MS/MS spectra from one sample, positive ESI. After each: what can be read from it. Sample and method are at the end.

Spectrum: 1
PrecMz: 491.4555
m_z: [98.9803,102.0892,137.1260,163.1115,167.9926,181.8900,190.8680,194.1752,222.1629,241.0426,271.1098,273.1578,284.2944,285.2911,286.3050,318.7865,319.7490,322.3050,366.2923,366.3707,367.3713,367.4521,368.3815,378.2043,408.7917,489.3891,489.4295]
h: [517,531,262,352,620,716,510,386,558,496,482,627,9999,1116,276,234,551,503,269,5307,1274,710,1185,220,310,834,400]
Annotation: Candidate ion formulas, none certain: C31H59N2O2+ (42% of fragment height). Retention time: 9.7 min.

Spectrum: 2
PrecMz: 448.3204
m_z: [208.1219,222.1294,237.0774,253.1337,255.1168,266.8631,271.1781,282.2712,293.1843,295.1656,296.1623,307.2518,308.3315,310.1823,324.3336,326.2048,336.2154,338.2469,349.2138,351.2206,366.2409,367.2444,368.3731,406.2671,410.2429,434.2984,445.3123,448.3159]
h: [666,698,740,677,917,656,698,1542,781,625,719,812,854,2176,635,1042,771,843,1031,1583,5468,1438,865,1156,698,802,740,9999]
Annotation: Candidate ion formulas, none certain: C30H42NO2+ (47% of fragment height). Retention time: 9.9 min.

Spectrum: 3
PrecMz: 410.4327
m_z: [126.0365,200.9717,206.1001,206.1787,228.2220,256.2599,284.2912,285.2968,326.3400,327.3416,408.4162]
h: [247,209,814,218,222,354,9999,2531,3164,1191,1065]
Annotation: The ion is C27H56NO+. A better scan would help confirm this. Much of the strong signal is not assigned to this ion. Retention time: 9.6 min.

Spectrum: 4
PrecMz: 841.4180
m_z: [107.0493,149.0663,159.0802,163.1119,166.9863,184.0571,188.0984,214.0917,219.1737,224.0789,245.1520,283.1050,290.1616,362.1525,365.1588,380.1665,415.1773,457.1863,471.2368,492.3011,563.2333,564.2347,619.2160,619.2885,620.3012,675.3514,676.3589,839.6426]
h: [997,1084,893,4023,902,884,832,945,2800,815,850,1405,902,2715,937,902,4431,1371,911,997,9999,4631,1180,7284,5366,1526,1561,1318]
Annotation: Best ion formula, uncertain: C49H61O12+. A better scan would help confirm this. Retention time: 9.2 min.
Fragment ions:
107.0493: C7H7O+
159.0802: C11H11O+
163.1119: C11H15O+
219.1737: C15H23O+
245.1520: C16H21O2+
362.1525: C23H22O4+•
365.1588: C19H25O7+
415.1773: C23H27O7+
457.1863: C25H29O8+
471.2368: C27H35O7+
619.2160: C34H35O11+
619.2885: C36H43O9+
620.3012: C36H44O9+•

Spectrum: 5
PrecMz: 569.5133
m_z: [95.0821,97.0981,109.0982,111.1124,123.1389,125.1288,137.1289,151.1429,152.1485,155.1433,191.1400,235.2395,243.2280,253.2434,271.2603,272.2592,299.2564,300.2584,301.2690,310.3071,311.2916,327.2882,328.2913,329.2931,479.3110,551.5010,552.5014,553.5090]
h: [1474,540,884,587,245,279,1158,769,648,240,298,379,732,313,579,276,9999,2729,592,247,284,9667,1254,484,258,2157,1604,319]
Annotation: Best ion formula, uncertain: C35H69O5+. This ion alone may not settle the call. Retention time: 9.4 min.
Fragment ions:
299.2564: C18H35O3+
327.2882: C20H39O3+
551.5010: C35H67O4+

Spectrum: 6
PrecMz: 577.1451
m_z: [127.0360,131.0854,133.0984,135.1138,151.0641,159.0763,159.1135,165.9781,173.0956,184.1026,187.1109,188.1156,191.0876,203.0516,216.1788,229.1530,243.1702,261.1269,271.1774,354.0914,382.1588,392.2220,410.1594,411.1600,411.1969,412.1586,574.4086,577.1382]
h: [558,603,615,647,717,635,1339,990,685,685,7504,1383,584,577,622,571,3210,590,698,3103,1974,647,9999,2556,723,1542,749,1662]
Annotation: By mass alone: 131.0854 C10H11+. Retention time: 9.3 min.

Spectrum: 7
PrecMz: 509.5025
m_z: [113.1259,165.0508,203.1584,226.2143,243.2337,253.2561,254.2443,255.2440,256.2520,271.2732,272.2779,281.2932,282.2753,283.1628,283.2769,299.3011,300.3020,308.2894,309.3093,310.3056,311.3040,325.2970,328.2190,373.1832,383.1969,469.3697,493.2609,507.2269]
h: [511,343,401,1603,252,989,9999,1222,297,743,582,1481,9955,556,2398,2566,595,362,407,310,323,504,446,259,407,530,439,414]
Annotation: The ion is C32H65N2O2+. A better scan would help confirm this. Much of the strong signal is not assigned to this ion. Retention time: 9.7 min.

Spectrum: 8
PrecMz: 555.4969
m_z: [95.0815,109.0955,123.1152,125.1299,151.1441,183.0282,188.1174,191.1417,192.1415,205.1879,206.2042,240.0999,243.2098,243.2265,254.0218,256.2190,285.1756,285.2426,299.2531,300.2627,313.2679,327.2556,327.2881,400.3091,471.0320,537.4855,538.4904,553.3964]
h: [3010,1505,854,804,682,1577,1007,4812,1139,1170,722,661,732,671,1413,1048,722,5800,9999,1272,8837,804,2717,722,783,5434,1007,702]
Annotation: The ion is C34H67O5+. Much of the strong signal is not assigned to this ion. Retention time: 9.1 min.

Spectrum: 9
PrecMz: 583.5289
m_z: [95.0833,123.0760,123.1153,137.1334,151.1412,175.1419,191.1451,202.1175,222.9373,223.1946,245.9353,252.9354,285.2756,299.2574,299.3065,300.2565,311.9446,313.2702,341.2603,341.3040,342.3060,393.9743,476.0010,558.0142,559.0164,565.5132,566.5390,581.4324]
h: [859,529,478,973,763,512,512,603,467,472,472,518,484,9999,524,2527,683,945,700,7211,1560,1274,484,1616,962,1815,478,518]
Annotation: Best ion formula, uncertain: C36H71O5+. Retention time: 9.7 min.
Fragment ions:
137.1334: C10H17+
299.2574: C18H35O3+
341.3040: C21H41O3+

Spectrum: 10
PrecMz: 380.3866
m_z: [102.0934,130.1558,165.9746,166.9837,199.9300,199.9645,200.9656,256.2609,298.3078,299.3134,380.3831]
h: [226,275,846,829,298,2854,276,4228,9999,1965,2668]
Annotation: Best ion formula, uncertain: C25H50NO+. A better scan would help confirm this. Retention time: 9.1 min.

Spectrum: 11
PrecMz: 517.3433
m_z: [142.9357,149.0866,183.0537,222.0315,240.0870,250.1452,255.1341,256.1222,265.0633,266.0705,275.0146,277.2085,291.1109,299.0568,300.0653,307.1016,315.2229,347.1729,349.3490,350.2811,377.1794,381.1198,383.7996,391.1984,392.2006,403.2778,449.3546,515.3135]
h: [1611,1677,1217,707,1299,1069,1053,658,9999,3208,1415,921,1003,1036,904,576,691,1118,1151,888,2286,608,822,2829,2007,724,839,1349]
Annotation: Best ion formula, uncertain: C31H50O4P+. A better scan would help confirm this. Much of the strong signal is not assigned to this ion. Retention time: 9.1 min.

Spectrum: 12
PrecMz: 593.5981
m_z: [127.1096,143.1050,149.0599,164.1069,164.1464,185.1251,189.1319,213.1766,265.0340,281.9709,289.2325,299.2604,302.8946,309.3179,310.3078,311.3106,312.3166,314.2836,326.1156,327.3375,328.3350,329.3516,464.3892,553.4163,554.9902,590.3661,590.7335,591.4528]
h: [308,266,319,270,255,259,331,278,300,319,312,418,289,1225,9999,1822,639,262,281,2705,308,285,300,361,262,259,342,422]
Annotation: Best ion formula, uncertain: C38H77N2O2+. Retention time: 9.5 min.

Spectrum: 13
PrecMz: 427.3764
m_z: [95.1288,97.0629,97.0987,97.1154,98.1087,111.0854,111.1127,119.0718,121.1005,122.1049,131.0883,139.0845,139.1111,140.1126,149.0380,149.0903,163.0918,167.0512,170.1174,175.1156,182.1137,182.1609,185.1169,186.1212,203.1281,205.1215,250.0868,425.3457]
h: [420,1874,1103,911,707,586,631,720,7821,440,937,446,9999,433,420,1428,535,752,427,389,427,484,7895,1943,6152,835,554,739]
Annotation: Ion C26H51O4+, likely [M+H]+ of C26H50O4; structure open. Likely class: Fatty Acyls. A better scan would help confirm this. Retention time: 9.2 min.
Chance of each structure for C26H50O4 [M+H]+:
10% Dioctyl sebacate, CCCCCCCCOC(=O)CCCCCCCCC(=O)OCCCCCCCC
6% Hexacosanedioate, O=C(O)CCCCCCCCCCCCCCCCCCCCCCCCC(=O)O
3% bis (2ethylhexyl) sebacate, CCCCC(CC)COC(=O)CCCCCCCCC(=O)OCC(CC)CCCC
81% not listed
Fragment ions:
121.1005: C9H13+
139.1111: C9H15O+
185.1169: C10H17O3+
203.1281: C10H19O4+

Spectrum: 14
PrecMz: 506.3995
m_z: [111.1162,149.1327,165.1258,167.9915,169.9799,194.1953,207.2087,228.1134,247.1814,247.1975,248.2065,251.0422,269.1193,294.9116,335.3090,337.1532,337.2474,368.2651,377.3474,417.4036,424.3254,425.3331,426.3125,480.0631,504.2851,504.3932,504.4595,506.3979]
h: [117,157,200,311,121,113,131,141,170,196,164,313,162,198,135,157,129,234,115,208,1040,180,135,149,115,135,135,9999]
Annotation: By mass alone: 149.1327 C11H17+, 111.1162 C8H15+. Retention time: 9.2 min.

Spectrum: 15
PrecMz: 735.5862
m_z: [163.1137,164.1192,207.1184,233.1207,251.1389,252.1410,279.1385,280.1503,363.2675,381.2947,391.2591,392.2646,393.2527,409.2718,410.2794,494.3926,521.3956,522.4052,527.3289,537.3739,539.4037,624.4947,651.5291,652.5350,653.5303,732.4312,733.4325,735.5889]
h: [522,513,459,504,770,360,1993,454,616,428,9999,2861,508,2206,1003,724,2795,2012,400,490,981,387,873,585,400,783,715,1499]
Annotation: Best ion formula, uncertain: C43H79N2O7+. Retention time: 9.8 min.
Fragment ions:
207.1184: C16H15+
251.1389: C13H19N2O3+
279.1385: C19H19O2+
363.2675: C26H35O+
381.2947: C18H41N2O6+
391.2591: C22H35N2O4+
393.2527: C25H33N2O2+
409.2718: C22H37N2O5+
410.2794: C22H38N2O5+•
521.3956: C30H53N2O5+
522.4052: C30H54N2O5+•
539.4037: C30H55N2O6+
651.5291: C38H71N2O6+
652.5350: C42H70NO4+
653.5303: C41H69N2O4+
735.5889: C43H79N2O7+ precursor

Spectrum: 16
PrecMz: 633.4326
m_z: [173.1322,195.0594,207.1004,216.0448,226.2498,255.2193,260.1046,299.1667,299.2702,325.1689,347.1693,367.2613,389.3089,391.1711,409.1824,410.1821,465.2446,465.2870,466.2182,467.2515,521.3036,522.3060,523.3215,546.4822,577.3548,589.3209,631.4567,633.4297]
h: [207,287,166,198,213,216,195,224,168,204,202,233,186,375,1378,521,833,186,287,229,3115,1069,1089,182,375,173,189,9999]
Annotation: Best ion formula, uncertain: C35H62NaO8+. Retention time: 9.3 min.

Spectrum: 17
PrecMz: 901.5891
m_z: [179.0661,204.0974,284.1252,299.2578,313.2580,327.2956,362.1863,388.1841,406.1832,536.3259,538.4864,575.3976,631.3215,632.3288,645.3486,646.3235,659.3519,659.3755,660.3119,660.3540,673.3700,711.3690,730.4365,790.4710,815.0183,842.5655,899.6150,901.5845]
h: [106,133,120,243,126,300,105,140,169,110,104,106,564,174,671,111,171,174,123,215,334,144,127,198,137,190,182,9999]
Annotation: Not annotated. Retention time: 9.1 min.

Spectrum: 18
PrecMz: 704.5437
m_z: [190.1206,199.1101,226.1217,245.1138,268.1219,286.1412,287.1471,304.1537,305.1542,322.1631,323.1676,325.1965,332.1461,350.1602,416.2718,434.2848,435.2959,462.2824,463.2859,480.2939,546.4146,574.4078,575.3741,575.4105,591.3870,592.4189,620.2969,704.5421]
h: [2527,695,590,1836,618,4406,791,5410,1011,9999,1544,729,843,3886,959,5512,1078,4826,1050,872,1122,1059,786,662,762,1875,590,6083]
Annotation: Best ion formula, uncertain: C42H74NO7+. A better scan would help confirm this. Retention time: 10.2 min.
Fragment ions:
226.1217: C15H16NO+
286.1412: C14H22O6+•
304.1537: C17H22NO4+
322.1631: C17H24NO5+
325.1965: C25H25+
350.1602: C18H24NO6+
435.2959: C25H41NO5+•
462.2824: C26H40NO6+
480.2939: C26H42NO7+
546.4146: C33H56NO5+
574.4078: C34H56NO6+
592.4189: C34H58NO7+
704.5421: C42H74NO7+ precursor

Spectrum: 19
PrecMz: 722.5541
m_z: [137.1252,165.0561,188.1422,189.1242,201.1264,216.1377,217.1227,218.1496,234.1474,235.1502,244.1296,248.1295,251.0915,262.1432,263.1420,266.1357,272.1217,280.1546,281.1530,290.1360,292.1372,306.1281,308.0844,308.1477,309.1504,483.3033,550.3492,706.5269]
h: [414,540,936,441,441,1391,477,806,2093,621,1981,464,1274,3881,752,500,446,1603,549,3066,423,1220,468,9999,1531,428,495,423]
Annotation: Candidate ion formulas, none certain: C42H76NO8+ (93% of fragment height). The first would be C42H75NO8 as [M+H]+. If C42H76NO8+: fragment formulas: 706.5269 C41H72NO8+, 308.1477 C16H22NO5+, 292.1372 C12H22NO7+, 281.1530 C19H21O2+, 280.1546 C15H22NO4+, 263.1420 C19H19O+, 262.1432 C15H20NO3+, 251.0915 C13H15O5+, 248.1295 C14H18NO3+, 234.1474 C14H20NO2+, 217.1227 C14H17O2+, 216.1377 C14H18NO+, 201.1264 C14H17O+, 188.1422 C13H18N+. Retention time: 9.5 min.

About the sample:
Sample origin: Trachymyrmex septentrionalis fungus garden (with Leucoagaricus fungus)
Instrument: maXis
Health: healthy
Method: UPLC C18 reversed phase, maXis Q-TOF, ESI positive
Latitude and longitude as deposited: 34.41 N, 78.98 W
Extract: dichloromethane-methanol 2:1
Setting: North Carolina (colony collection site)
Material: fungus garden
Study: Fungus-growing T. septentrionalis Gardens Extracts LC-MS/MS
Tags: Trachymyrmex septentrionalis
MassIVE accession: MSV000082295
